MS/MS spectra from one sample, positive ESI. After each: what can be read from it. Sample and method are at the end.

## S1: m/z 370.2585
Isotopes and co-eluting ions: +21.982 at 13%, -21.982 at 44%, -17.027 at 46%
S [> 25 %]: m/z 352.247; 370.257 [C20H36NO5+ precursor]
M [5–25 %]: m/z 56.924; 67.055 [C5H7+]; 79.054 [C6H7+]; 91.054 [C7H7+]; 95.049 [C6H7O+]; 119.086 [C9H11+]; 133.102 [C10H13+]; 139.076 [C8H11O2+]; 147.119; 299.199
Best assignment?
Ion formula C20H36NO5+; adduct and structure open. Confidence 1.00. It comes off at 14.2 min. Energy setting: 30.

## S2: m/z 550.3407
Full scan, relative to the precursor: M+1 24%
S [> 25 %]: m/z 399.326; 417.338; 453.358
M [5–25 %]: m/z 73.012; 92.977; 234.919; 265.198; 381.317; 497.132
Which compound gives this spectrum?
Ion formula C27H52NO8S+; adduct and structure open. It comes off at 14.2 min. Energy setting: 30.

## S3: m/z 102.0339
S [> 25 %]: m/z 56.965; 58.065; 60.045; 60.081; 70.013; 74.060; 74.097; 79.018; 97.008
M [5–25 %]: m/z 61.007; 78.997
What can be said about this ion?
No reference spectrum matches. No formula scored well. The spectrum may be mixed. It comes off at 14.2 min. Energy setting: 30.

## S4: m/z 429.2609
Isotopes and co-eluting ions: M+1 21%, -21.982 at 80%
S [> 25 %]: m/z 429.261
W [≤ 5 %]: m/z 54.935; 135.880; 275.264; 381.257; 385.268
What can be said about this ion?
Ion formula C24H38NaO5+; adduct and structure open. Another ion of the same compound would help confirm this. It comes off at 14.2 min. Energy setting: 30.

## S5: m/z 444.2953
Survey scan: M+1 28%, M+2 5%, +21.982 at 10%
S [> 25 %]: m/z 84.045 [C4H6NO+]; 130.050 [C5H8NO3+]; 148.061 [C5H10NO4+]; 279.232 [C18H31O2+]
M [5–25 %]: m/z 67.054 [C5H7+]; 81.070 [C6H9+]; 95.086 [C7H11+]; 102.055 [C4H8NO2+]; 297.242 [C18H33O3+]; 444.295 [C23H42NO7+ precursor]
W [≤ 5 %]: m/z 71.086 [C5H11+]; 85.102; 93.070; 99.081; 109.101 [C8H13+]; 113.096; 133.102; 161.132 [C12H17+]; 349.408
What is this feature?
[M+H]+ of C23H41NO7; a weak lead is 2-(17-carboxyheptadecanoylamino)pentanedioic acid, O=C(O)CCCCCCCCCCCCCCCCC(=O)NC(CCC(=O)O)C(=O)O or something close to it. Confidence 0.52. It comes off at 14.2 min. Energy setting: 30.
Structure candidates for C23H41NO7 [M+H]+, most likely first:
2-(17-carboxyheptadecanoylamino)pentanedioic acid, O=C(O)CCCCCCCCCCCCCCCCC(=O)NC(CCC(=O)O)C(=O)O: 17%
O=C(O)CCC(NC(=O)CCCCCCCC1OC1CCCCCCCCO)C(=O)O (in silico): 5%
CCCCCCC(O)CC1OC1CCCCCCCC(=O)NC(CCC(=O)O)C(=O)O (in silico): 4%
other: 74%

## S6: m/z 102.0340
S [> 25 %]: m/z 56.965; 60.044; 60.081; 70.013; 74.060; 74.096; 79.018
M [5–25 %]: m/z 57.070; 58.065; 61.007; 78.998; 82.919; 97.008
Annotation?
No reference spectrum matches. No formula scored well. The spectrum may be mixed. It comes off at 14.3 min. Energy setting: 30.

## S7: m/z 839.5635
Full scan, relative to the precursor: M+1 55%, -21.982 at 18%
S [> 25 %]: m/z 431.277 [C24H40NaO5+]
Best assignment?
Ion formula C48H80NaO10+; adduct and structure open. This scan alone may not settle the call. Confidence 0.98. It comes off at 14.3 min. Energy setting: 30.

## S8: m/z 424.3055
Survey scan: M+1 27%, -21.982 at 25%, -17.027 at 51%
S [> 25 %]: m/z 353.248 [C24H33O2+ (H9NO3 lost)]; 371.258 [C24H35O3+ (2 H2O + NH3 lost)]; 424.309 [C24H42NO5+ precursor]
M [5–25 %]: m/z 85.065 [C5H9O+]; 107.967; 207.864; 209.763; 211.147 [C16H19+]; 225.163 [C17H21+]; 227.143 [C16H19O+]; 229.158 [C16H21O+]; 253.160; 335.236; 389.271; 408.008
W [≤ 5 %]: m/z 82.007; 100.058
What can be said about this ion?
[M+NH4]+ of C24H38O5; probably 3-Dehydrocholic acid, CC(CCC(=O)O)C1CCC2C3C(O)CC4CC(=O)CCC4(C)C3CC(O)C12C or a near isomer. Confidence 0.81. It comes off at 14.3 min. Energy setting: 30.
Structure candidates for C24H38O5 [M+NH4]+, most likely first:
3-Dehydrocholic acid, CC(CCC(=O)O)C1CCC2C3C(O)CC4CC(=O)CCC4(C)C3CC(O)C12C: 48%
other: 52%

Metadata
Acquired on: Thermo Q Exactive Orbitrap
Preparation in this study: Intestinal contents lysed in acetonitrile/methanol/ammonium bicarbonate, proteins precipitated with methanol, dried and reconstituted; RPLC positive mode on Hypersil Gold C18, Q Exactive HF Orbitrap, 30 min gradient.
Run type: pooled QC
This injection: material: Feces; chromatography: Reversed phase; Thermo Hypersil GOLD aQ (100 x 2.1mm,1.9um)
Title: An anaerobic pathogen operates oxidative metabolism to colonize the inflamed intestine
